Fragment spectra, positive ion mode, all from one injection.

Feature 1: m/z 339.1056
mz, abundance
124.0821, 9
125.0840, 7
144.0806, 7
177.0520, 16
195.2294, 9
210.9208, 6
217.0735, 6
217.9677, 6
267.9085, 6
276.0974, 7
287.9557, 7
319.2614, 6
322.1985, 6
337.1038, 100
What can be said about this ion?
Precursor loses C6H10O5 to 177.0520. By mass alone: 144.0806 C10H10N+. Retention time: 200 s.

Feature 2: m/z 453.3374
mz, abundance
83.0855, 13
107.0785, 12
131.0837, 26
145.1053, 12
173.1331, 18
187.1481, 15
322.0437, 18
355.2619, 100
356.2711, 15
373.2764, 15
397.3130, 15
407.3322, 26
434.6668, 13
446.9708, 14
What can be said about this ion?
Ion formula probably C30H45O3+. Retention time: 240 s.

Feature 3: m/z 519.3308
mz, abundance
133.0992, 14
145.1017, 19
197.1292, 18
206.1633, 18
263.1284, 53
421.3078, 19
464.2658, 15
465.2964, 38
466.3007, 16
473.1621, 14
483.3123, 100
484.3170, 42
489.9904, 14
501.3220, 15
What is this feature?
Ion formula probably C30H47O7+. Retention time: 229 s.
Annotated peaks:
145.1017 = C11H13+
263.1284 = C15H19O4+
421.3078 = C29H41O2+ (CH6O5 lost)
465.2964 = C30H41O4+ (3 H2O lost)
483.3123 = C30H43O5+ (2 H2O lost)
501.3220 = C30H45O6+ (H2O lost)

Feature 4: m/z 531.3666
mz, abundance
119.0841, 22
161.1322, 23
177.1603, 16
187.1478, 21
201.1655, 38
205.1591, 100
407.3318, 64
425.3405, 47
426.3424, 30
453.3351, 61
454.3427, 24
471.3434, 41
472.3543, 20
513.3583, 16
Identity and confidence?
Ion formula probably C32H51O6+. Retention time: 341 s.
Candidates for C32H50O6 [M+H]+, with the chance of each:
CC(=O)OC1(C)CCC2(C(=O)O)CCC3(C)C(=CCC4C5(C)CC(O)C(O)C(C)(C)C5CCC43C)C2C1C: 0.15
CC(=O)OC1CC2(C)C(CCC3(C)C2CC=C2C4C(C)C(C)CCC4(C(=O)O)CCC23C)C(C)(CO)C1O: 0.06
not listed: 0.79
Annotated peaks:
161.1322 = C12H17+
187.1478 = C14H19+
201.1655 = C15H21+
205.1591 = C14H21O+
407.3318 = C29H43O+ (C3H8O5 lost)
425.3405 = C29H45O2+ (C3H6O4 lost)
453.3351 = C30H45O3+ (C2H6O3 lost)
471.3434 = C30H47O4+ (C2H4O2 lost)
513.3583 = C32H49O5+ (H2O lost)

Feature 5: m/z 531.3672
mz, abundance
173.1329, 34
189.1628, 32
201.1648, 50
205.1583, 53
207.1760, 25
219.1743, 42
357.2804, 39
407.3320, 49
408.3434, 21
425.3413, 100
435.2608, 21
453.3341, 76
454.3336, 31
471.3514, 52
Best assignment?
Ion formula probably C32H51O6+. Retention time: 265 s.
Annotated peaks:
173.1329 = C13H17+
189.1628 = C14H21+
201.1648 = C15H21+
205.1583 = C14H21O+
207.1760 = C14H23O+
219.1743 = C15H23O+
357.2804 = C24H37O2+ (C8H14O4 lost)
407.3320 = C29H43O+ (C3H8O5 lost)
425.3413 = C29H45O2+ (C3H6O4 lost)
453.3341 = C30H45O3+ (C2H6O3 lost)

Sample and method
Organism or sample type: Homo sapiens
Instrument: impact
Study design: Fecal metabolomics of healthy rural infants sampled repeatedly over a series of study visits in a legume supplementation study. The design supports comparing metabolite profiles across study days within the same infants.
Material: feces
Clinical group: healthy
Time: day 12
Extract: ethanol-water (9:1)
Method: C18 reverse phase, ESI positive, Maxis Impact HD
Dataset: Malawi Legume Study
